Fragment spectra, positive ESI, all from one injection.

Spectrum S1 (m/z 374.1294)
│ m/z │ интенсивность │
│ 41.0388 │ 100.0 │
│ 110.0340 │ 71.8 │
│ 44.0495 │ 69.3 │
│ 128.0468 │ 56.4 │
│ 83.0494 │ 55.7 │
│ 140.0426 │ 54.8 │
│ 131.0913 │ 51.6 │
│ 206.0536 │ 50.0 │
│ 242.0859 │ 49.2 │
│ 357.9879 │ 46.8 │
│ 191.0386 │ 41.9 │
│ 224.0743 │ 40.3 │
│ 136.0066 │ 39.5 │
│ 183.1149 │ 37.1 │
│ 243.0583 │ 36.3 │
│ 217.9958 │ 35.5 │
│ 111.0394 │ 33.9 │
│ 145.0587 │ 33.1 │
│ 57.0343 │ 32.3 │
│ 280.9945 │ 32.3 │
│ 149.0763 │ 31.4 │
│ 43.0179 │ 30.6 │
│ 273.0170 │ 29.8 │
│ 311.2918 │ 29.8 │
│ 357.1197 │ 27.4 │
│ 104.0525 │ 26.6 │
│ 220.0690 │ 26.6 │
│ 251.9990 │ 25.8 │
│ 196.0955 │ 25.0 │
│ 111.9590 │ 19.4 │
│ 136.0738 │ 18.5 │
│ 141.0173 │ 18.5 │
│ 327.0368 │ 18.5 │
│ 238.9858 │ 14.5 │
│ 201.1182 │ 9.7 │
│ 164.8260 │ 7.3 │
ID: Low-mass fragments fit 110.0340 C4H4N3O+, 83.0494 C5H7O+, 44.0495 C2H6N+, 43.0179 C2H3O+, 41.0388 C3H5+. Eluted at 3.7 min. Collision energy 20.

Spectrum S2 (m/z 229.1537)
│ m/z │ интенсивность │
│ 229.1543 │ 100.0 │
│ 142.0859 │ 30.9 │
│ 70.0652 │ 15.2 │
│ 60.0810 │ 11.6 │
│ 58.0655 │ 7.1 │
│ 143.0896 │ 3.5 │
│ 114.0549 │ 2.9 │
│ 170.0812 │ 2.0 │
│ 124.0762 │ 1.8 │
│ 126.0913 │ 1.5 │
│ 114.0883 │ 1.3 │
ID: [M]+ of C11H21N2O3; best candidate, uncertain: Tmap, CC(C(=O)N1CCCC1C(=O)[O-])[N+](C)(C)C. Eluted at 3.7 min. Collision energy 20.
Ranked candidates for C11H20N2O3 [M]+: Tmap, CC(C(=O)N1CCCC1C(=O)[O-])[N+](C)(C)C: 69%; something else: 31%
Peaks: m/z 58.0655 C3H8N+ (C8H13NO3 lost); m/z 60.0810 C3H10N+ (C8H11NO3 lost); m/z 70.0652 C4H8N+ (C7H13NO3 lost); m/z 114.0549 C5H8NO2+ (C6H13NO lost); m/z 126.0913 C7H12NO+ (C4H9NO2 lost); m/z 142.0859 C7H12NO2+ (C4H9NO lost); m/z 170.0812 C8H12NO3+ (C3H9N lost); m/z 229.1543 C11H21N2O3+ precursor

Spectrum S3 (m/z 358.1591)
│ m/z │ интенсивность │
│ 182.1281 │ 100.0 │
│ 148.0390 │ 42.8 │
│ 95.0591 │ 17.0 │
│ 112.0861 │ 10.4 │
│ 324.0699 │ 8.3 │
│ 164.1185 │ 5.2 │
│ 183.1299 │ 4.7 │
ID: Ranked ion formulas (unconfirmed): C15H24N3O7+ (62% of fragment height). If right, neutral C15H23N3O7, [M+H]+. Under C15H24N3O7+: main product ions: 182.1281 C9H16N3O+, 148.0390 C8H6NO2+, 112.0861 C5H10N3+, 95.0591 C5H7N2+. Losses from the precursor: C6H8O6 to 182.1281. Eluted at 3.7 min. Collision energy 20.

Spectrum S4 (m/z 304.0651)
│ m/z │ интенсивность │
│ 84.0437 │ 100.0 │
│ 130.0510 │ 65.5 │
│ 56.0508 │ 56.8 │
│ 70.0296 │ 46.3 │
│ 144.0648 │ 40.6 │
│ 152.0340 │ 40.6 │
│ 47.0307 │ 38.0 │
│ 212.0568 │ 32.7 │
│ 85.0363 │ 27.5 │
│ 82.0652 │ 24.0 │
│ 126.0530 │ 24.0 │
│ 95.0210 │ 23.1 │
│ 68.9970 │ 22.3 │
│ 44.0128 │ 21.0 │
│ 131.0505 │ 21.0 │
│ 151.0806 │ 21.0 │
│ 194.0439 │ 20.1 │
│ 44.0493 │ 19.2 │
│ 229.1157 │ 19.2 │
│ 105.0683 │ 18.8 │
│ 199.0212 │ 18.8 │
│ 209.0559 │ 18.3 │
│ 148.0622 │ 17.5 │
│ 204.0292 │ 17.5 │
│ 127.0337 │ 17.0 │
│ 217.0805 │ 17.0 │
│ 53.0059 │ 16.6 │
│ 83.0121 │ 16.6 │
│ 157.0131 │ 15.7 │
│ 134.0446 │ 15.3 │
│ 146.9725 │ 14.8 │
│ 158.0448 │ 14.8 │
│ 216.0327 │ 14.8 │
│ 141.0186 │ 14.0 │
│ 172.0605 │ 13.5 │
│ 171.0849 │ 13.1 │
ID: Ion formula probably C11H14NO9+. Eluted at 3.7 min. Collision energy 20.

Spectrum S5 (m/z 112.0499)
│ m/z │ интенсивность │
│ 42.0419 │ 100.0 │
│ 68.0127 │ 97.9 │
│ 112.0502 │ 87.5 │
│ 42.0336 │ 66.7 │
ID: C4H6N3O+; most likely C4H5N3O as [M+H]+. No structure assigned. Eluted at 3.7 min. Collision energy 20.
Ranked candidates for C4H5N3O [M+H]+: Cytosine, N=c1ccnc(O)[nH]1: 26%; something else: 74%
Peaks: m/z 42.0336 C2H4N+ (C2H2N2O lost); m/z 68.0127 C3H2NO+ (CH4N2 lost); m/z 112.0502 C4H6N3O+ precursor

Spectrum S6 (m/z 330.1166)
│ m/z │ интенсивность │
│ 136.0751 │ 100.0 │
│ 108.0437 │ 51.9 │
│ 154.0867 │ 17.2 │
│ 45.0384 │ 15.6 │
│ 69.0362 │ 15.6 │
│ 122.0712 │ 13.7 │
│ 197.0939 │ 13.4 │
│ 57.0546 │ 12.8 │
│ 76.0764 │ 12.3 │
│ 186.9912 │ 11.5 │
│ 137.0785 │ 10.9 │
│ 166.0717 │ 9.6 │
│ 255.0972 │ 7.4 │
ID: Low-mass fragments fit 166.0717 C6H8N5O+, 136.0751 C8H10NO+, 122.0712 C6H8N3+, 108.0437 C6H6NO+. Possible markers: 136.0751 (tyrosine immonium). Eluted at 3.7 min. Collision energy 20.

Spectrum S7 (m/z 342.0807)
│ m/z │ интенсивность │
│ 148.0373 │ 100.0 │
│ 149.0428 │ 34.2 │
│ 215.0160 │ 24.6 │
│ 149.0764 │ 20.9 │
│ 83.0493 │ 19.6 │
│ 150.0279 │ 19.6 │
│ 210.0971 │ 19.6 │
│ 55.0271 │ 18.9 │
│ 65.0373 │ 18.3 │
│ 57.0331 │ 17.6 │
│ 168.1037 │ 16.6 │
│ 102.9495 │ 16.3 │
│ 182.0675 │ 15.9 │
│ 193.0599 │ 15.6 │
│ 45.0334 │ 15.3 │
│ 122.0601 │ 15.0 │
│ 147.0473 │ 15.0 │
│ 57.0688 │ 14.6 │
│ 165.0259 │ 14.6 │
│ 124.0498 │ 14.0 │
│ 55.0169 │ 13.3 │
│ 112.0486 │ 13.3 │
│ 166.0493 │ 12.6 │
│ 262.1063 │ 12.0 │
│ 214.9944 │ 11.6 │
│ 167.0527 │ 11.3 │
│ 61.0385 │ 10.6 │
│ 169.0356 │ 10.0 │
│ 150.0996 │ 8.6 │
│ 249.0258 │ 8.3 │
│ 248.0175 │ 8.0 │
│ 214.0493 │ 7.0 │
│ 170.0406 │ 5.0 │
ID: Ion formula probably C14H16NO9+. This scan alone may not settle the call. Eluted at 3.7 min. Collision energy 20.

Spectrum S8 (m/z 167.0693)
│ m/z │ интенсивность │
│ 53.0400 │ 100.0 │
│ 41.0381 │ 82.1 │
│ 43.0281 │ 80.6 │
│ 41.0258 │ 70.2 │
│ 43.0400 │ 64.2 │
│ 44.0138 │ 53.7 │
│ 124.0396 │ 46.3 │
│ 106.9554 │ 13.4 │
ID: Ion formula probably C9H11O3+. This scan alone may not settle the call. Some main peaks are unassigned, so the spectrum may be mixed. Eluted at 3.7 min. Collision energy 20.

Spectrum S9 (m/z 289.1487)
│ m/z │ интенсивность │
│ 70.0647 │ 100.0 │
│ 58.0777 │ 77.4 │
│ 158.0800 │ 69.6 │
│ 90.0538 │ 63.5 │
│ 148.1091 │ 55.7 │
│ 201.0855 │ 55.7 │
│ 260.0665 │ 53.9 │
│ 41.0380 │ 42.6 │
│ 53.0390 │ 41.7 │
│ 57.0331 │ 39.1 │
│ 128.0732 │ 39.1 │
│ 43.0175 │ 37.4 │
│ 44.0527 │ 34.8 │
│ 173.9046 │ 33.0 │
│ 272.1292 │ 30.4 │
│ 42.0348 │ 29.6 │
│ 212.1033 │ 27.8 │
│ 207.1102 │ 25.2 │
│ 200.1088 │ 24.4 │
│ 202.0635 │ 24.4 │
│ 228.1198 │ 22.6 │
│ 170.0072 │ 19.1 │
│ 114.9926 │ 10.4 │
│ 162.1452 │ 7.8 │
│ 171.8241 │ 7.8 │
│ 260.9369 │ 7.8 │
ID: Low-mass fragments fit 70.0647 C4H8N+, 57.0331 C3H5O+, 53.0390 C4H5+, 43.0175 C2H3O+, 41.0380 C3H5+. Possible markers: 70.0647 (proline immonium). Eluted at 3.7 min. Collision energy 20.

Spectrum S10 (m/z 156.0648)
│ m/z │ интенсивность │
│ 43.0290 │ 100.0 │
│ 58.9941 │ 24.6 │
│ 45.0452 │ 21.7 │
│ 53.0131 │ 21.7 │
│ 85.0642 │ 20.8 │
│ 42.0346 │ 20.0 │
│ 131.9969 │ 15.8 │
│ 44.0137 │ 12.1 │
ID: Low-mass fragments fit 85.0642 C5H9O+. Eluted at 3.7 min. Collision energy 20.

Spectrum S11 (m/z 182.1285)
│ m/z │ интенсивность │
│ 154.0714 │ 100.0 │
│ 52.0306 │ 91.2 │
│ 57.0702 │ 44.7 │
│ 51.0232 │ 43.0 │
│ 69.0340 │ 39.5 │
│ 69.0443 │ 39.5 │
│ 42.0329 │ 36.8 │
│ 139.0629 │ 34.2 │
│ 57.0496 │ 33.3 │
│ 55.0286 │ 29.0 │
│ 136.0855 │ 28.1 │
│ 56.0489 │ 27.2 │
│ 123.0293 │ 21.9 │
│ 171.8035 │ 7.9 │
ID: Low-mass fragments fit 69.0443 C3H5N2+, 57.0702 C4H9+, 56.0489 C3H6N+, 55.0286 C2H3N2+, 51.0232 C4H3+. Eluted at 3.7 min. Collision energy 20.

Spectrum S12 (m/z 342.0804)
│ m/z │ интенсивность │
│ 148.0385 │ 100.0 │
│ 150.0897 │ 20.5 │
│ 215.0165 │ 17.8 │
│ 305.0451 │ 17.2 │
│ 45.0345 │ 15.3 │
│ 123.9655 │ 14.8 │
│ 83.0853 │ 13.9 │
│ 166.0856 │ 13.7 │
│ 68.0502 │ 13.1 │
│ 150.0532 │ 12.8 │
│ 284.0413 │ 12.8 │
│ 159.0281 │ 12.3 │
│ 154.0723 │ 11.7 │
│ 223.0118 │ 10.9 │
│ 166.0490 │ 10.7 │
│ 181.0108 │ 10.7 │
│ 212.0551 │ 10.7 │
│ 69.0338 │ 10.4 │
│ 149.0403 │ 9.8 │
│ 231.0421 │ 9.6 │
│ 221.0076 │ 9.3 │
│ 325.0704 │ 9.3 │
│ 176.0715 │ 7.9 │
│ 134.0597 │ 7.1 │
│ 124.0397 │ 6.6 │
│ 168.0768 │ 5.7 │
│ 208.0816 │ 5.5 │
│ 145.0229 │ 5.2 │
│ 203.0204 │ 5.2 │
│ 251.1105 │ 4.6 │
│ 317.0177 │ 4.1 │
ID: Ion formula probably C14H16NO9+. Eluted at 3.7 min. Collision energy 20.
Peaks: m/z 68.0502 C4H6N+; m/z 69.0338 C4H5O+; m/z 83.0853 C6H11+; m/z 124.0397 C6H6NO2+; m/z 134.0597 C8H8NO+; m/z 148.0385 C8H6NO2+ (C6H10O7 lost); m/z 159.0281 C6H7O5+ (C8H9NO4 lost); m/z 166.0490 C8H8NO3+ (C6H8O6 lost); m/z 166.0856 C9H12NO2+ (C5H4O7 lost); m/z 212.0551 C9H10NO5+ (C5H6O4 lost)

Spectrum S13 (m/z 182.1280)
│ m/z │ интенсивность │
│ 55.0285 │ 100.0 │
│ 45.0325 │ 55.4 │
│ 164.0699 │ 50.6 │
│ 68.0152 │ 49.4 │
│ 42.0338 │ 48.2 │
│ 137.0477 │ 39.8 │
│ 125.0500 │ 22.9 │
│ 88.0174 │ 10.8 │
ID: Low-mass fragments fit 55.0285 C2H3N2+, 42.0338 C2H4N+. Eluted at 3.7 min. Collision energy 20.

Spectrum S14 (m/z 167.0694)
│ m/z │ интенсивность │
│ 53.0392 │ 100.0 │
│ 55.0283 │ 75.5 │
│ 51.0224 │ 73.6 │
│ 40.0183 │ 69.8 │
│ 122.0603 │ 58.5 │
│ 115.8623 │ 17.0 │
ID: C9H11O3+; most likely C9H10O3 as [M+H]+. No structure assigned. Some main peaks are unassigned, so the spectrum may be mixed. Eluted at 3.7 min. Collision energy 20.

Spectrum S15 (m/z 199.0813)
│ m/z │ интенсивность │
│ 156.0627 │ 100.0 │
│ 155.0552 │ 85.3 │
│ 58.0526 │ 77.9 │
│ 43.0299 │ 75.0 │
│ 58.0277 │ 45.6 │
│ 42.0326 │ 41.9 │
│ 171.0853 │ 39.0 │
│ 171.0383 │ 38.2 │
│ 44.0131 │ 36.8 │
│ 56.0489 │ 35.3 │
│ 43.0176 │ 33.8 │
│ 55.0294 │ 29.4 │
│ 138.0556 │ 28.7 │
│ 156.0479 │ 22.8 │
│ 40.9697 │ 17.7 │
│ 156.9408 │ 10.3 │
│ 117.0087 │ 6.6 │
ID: C7H11N4O3+; most likely C7H10N4O3 as [M+H]+. No structure assigned. This scan alone may not settle the call. Eluted at 3.7 min. Collision energy 20.
Ranked candidates for C7H10N4O3 [M+H]+: N-(2-amino-4,6-dimethoxypyrimidin-5-yl)formamide, COc1nc(N)nc(OC)c1NC=O: 9%; 6-Amino-5-(N-methylformylamino)-1-methyluracil, CN(C=O)c1c(N)n(C)c(=O)[nH]c1=O: 3%; something else: 88%
Peaks: m/z 43.0176 C2H3O+ (C5H8N4O2 lost); m/z 44.0131 CH2NO+ (C6H9N3O2 lost); m/z 55.0294 C2H3N2+ (C5H8N2O3 lost); m/z 56.0489 C3H6N+ (C4H5N3O3 lost); m/z 58.0277 C2H4NO+ (C5H7N3O2 lost); m/z 155.0552 C5H7N4O2+ (C2H4O lost); m/z 156.0627 C5H8N4O2+•

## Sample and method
Organism or sample type: Homo sapiens
Mass spectrometer: Bruker TIMS tof MS
Preparation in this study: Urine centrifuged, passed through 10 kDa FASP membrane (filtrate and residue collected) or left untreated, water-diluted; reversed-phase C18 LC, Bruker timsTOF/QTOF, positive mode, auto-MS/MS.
Sample: material: urine; extract: FASP residue (concentrate); chromatography: Reversed phase; Bruker Intensity Solo 1.8 C18-2 (2.1 × 100 mm 1.8 μm 90 Å)
Data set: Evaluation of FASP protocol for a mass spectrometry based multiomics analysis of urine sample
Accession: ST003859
